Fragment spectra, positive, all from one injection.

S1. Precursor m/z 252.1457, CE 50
BIG PEAKS (30-100%): 149.1075 [C9H13N2+]
MID-SIZE PEAKS (10-30%): 107.0606 [C6H7N2+] 108.0683 [C6H8N2+•] 125.0711 [C6H9N2O+] 147.0919 [C9H11N2+] 165.1024 [C9H13N2O+ (C2H5N3O lost)] 193.0973 [C10H13N2O2+ (CH5N3 lost)]
SMALL PEAKS (0-10%): 56.9650 79.0542 80.0496 [C5H6N+] 91.0543 104.1072 [C5H14NO+] 106.0652 107.0493 [C7H7O+] 120.0809 121.0760 132.0681 175.0866 [C10H11N2O+ (CH7N3O lost)] 179.9686 190.9343 206.9795 224.9898
Assignment: Tentative composition C11H18N5O2+. This scan alone may not settle the call. (p = 0.78).

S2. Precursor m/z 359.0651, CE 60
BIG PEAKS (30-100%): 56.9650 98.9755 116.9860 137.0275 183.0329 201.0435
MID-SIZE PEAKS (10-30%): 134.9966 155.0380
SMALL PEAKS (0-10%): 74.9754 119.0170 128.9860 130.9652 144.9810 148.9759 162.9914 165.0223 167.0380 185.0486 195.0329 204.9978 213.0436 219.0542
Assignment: Reads as calcium adduct ion (CaC13H19O9+). (p = 0.68).

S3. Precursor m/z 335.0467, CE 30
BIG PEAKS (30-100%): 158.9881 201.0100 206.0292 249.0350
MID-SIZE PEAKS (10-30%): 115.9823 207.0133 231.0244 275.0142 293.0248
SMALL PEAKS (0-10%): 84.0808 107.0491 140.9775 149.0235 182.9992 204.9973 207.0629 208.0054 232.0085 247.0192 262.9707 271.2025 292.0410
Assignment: Small ions: 107.0491 C7H7O+, 84.0808 C5H10N+. No confident formula. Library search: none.

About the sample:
Study organism: Homo sapiens
Title: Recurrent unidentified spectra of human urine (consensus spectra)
